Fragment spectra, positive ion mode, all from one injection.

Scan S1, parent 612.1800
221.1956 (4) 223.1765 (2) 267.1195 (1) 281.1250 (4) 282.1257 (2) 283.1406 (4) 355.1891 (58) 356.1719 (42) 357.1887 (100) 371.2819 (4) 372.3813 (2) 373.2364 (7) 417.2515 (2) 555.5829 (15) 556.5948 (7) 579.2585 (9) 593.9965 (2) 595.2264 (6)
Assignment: Likely siloxane background ion. A better scan would help confirm this. Estimated probability 0.91. Elutes at 59.2 min.

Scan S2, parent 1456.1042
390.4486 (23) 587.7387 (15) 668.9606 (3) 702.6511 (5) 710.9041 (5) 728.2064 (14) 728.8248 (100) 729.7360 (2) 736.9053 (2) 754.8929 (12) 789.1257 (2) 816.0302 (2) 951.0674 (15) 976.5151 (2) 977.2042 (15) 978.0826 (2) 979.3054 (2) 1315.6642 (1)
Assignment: Tentative composition C82H157N2O14P2+. Another ion of the same compound would help confirm this. Some main peaks are unassigned, so the spectrum may be mixed. Elutes at 59.2 min.

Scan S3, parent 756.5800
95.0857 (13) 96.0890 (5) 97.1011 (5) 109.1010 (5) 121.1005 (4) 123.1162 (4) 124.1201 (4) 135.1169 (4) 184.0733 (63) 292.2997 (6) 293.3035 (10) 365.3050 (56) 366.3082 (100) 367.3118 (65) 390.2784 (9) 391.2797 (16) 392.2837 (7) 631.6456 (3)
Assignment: Tentative composition C43H81NO7P+. The selected precursor is its M+2 isotope peak. Estimated probability 0.52. Elutes at 59.2 min.

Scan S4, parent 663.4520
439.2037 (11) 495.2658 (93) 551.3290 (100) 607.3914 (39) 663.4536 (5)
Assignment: [M+H]+ of C42H63O4P, probably Tris(2,4-di-tert-butylphenyl)phosphate, CC(C)(C)c1ccc(OP(=O)(Oc2ccc(C(C)(C)C)cc2C(C)(C)C)Oc2ccc(C(C)(C)C)cc2C(C)(C)C)c(C(C)(C)C)c1. Class: Organic phosphoric acids and derivatives. Estimated probability 0.80. Elutes at 59.3 min.
Chance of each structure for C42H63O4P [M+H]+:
- Tris(2,4-di-tert-butylphenyl)phosphate, CC(C)(C)c1ccc(OP(=O)(Oc2ccc(C(C)(C)C)cc2C(C)(C)C)Oc2ccc(C(C)(C)C)cc2C(C)(C)C)c(C(C)(C)C)c1 (0.80)
- tris(3,5-ditert-butylphenyl) phosphate, CC(C)(C)c1cc(OP(=O)(Oc2cc(C(C)(C)C)cc(C(C)(C)C)c2)Oc2cc(C(C)(C)C)cc(C(C)(C)C)c2)cc(C(C)(C)C)c1 (0.04)
- other (0.16)
Peak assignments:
- 663.4536 precursor
- 607.3914 C38H56O4P+ (C4H8 lost)
- 551.3290 C34H48O4P+
- 495.2658 C30H40O4P+
- 439.2037 C26H32O4P+

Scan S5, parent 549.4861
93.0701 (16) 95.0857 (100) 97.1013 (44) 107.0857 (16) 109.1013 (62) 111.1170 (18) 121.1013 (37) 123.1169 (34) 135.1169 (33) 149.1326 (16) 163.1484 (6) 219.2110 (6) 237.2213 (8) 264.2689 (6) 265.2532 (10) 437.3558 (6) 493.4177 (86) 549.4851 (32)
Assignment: Ion C35H65O4+, likely [M+H-H2O]+ of C35H66O5; structure open. Estimated probability 0.89. Elutes at 59.3 min.
Peak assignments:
- 549.4851 precursor
- 265.2532 C18H33O+
- 237.2213 C16H29O+
- 219.2110 C16H27+
- 163.1484 C12H19+
- 149.1326 C11H17+
- 135.1169 C10H15+
- 123.1169 C9H15+
- 121.1013 C9H13+
- 111.1170 C8H15+
- 109.1013 C8H13+
- 107.0857 C8H11+
- 97.1013 C7H13+
- 95.0857 C7H11+
- 93.0701 C7H9+

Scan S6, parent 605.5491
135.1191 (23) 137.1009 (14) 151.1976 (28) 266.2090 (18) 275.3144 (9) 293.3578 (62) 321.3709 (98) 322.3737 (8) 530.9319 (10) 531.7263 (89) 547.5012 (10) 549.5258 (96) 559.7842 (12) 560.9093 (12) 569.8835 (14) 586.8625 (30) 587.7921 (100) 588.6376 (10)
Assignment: Tentative composition C39H73O4+. Elutes at 59.3 min.

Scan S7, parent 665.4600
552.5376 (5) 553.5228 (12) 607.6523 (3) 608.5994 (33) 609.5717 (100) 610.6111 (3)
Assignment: Tentative composition C42H64O4P+. The selected precursor is its M+2 isotope peak. Elutes at 59.4 min.

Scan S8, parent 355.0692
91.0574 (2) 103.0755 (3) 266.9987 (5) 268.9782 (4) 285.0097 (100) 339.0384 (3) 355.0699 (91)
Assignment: Likely siloxane background ion. Estimated probability 0.95. Elutes at 59.4 min.

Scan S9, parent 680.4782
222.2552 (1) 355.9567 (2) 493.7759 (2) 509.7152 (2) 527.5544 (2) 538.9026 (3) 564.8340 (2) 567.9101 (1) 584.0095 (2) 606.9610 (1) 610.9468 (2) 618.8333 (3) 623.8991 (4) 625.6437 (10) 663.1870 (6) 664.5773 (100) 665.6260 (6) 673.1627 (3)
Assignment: Tentative composition C42H67NO4P+. Another ion of the same compound would help confirm this. Some main peaks are unassigned, so the spectrum may be mixed. Elutes at 59.4 min.

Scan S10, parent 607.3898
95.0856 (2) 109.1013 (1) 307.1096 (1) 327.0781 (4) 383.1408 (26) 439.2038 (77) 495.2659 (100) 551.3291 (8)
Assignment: Ion C38H56O4P+, likely [M+H]+ of C38H55O4P; structure open. Class: Organic phosphoric acids and derivatives. Estimated probability 0.88. Elutes at 59.4 min.
Chance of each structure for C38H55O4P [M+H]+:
- CC(C)(C)c1ccc(OP(=O)(Oc2ccc(C(C)(C)C)cc2C(C)(C)C)Oc2ccc(C(C)(C)C)cc2C(C)(C)C)cc1 (in silico) (0.16)
- (2-tert-butylphenyl) bis(2,4-ditert-butylphenyl) phosphate, CC(C)(C)c1ccc(OP(=O)(Oc2ccccc2C(C)(C)C)Oc2ccc(C(C)(C)C)cc2C(C)(C)C)c(C(C)(C)C)c1 (0.04)
- other (0.80)
Peak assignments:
- 551.3291 C34H48O4P+ (C4H8 lost)
- 495.2659 C30H40O4P+
- 439.2038 C26H32O4P+
- 383.1408 C22H24O4P+
- 327.0781 C18H16O4P+

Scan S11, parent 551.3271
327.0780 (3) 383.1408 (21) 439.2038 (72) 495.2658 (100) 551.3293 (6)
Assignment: Ion C34H48O4P+, likely [M+H]+ of C34H47O4P; structure open. Estimated probability 0.75. Elutes at 59.4 min.
Chance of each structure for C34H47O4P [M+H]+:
- bis(2,4-ditert-butylphenyl) phenyl phosphate, CC(C)(C)c1ccc(OP(=O)(Oc2ccccc2)Oc2ccc(C(C)(C)C)cc2C(C)(C)C)c(C(C)(C)C)c1 (0.28)
- CC(C)(C)c1ccc(OP(=O)(Oc2ccc(C(C)(C)C)cc2)Oc2ccc(C(C)(C)C)cc2C(C)(C)C)cc1 (in silico) (0.03)
- other (0.69)
Peak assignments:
- 551.3293 precursor
- 495.2658 C30H40O4P+ (C4H8 lost)
- 439.2038 C26H32O4P+
- 383.1408 C22H24O4P+

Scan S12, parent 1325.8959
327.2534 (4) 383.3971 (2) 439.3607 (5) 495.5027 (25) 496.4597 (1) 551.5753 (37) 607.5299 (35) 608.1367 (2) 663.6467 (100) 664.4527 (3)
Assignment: Tentative composition C84H127O8P2+. Another ion of the same compound would help confirm this. Some main peaks are unassigned, so the spectrum may be mixed. Elutes at 59.5 min.

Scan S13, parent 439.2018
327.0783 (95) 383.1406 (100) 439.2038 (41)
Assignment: Ion C26H32O4P+, likely [M+H]+ of C26H31O4P; structure open. Estimated probability 0.78. Elutes at 59.5 min.
Chance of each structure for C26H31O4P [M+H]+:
- bis(4-tert-butylphenyl) phenyl phosphate, CC(C)(C)c1ccc(OP(=O)(Oc2ccccc2)Oc2ccc(C(C)(C)C)cc2)cc1 (0.30)
- bis(2-tert-butylphenyl) phenyl phosphate, CC(C)(C)c1ccccc1OP(=O)(Oc1ccccc1)Oc1ccccc1C(C)(C)C (0.12)
- (2,4-ditert-butylphenyl) diphenyl phosphate, CC(C)(C)c1ccc(OP(=O)(Oc2ccccc2)Oc2ccccc2)c(C(C)(C)C)c1 (0.03)
- other (0.55)
Peak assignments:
- 439.2038 precursor
- 383.1406 C22H24O4P+ (C4H8 lost)
- 327.0783 C18H16O4P+

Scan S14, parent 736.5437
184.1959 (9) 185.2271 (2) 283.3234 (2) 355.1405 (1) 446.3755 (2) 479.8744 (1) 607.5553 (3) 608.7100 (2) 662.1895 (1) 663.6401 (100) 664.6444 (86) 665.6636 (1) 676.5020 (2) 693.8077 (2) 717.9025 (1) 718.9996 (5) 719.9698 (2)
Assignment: Tentative composition C51H71NNaO+. A better scan would help confirm this. Some main peaks are unassigned, so the spectrum may be mixed. Elutes at 59.7 min.

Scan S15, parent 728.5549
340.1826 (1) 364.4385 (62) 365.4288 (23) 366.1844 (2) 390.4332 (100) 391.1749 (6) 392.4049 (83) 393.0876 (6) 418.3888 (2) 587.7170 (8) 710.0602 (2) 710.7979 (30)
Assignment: The ion is C41H79NO7P+. A better scan would help confirm this. Some main peaks are unassigned, so the spectrum may be mixed. Elutes at 59.8 min.

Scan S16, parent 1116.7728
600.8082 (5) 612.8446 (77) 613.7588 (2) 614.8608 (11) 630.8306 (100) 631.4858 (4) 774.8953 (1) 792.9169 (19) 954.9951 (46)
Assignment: Tentative composition C60H110NO17+. A better scan would help confirm this. Some main peaks are unassigned, so the spectrum may be mixed. Elutes at 60.0 min.

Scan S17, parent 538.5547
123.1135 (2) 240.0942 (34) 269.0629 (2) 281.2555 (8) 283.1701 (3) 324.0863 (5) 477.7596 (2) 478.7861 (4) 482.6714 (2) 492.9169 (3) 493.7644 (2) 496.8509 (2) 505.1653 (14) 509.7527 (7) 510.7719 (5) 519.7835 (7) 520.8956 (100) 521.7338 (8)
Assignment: The ion is C35H72NO2+. A better scan would help confirm this. Elutes at 60.0 min.

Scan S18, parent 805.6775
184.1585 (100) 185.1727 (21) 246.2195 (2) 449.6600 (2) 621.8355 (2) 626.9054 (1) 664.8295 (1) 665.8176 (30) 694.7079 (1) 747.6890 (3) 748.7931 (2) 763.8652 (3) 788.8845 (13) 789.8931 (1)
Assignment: Tentative composition C45H94N2O7P+. A better scan would help confirm this. Elutes at 60.0 min.

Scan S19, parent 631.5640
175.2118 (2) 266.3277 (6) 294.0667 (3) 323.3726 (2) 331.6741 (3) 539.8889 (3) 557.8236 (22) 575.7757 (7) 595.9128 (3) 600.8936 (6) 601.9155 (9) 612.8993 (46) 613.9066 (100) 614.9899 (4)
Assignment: Likely inorganic or metal-containing ion. Estimated probability 0.65. Elutes at 60.0 min.

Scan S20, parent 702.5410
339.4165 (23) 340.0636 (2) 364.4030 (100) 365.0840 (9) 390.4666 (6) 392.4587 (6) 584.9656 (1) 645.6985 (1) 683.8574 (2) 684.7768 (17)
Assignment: The ion is C39H77NO7P+. A better scan would help confirm this. Elutes at 60.1 min.

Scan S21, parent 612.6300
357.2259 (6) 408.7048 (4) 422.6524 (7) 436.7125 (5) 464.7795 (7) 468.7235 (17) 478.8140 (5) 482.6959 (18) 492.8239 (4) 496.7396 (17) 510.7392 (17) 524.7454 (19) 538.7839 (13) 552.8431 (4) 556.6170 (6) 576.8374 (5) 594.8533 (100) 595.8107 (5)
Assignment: Likely inorganic or metal-containing ion. Estimated probability 0.65. Elutes at 60.1 min.

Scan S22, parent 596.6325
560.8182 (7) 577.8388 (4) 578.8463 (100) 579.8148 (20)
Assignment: Tentative composition C39H82NO2+. A better scan would help confirm this. Elutes at 60.2 min.

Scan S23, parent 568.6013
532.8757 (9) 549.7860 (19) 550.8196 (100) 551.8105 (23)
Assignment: Tentative composition C37H78NO2+. A better scan would help confirm this. Elutes at 60.2 min.

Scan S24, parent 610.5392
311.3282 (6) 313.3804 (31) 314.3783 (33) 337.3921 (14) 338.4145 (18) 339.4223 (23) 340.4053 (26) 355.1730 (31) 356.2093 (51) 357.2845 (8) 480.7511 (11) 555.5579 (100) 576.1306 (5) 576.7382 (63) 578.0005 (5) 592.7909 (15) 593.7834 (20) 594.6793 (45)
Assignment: Likely siloxane background ion. A better scan would help confirm this. Estimated probability 0.93. Elutes at 60.2 min.

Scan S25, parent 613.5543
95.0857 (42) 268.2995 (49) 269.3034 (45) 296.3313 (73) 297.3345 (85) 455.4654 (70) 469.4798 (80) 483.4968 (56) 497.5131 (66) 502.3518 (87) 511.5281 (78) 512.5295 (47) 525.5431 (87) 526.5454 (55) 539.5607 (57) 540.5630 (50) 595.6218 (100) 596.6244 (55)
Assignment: Tentative composition C41H73O3+. Another ion of the same compound would help confirm this. Elutes at 60.2 min.

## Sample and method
Organism or sample type: Homo sapiens
Acquired on: LTQ Orbitrap Velos
Method: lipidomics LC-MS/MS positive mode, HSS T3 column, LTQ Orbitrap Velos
Material: primary human airway epithelial cells
Treatment: icMERS-CoV infection
Time: 12 h
Title: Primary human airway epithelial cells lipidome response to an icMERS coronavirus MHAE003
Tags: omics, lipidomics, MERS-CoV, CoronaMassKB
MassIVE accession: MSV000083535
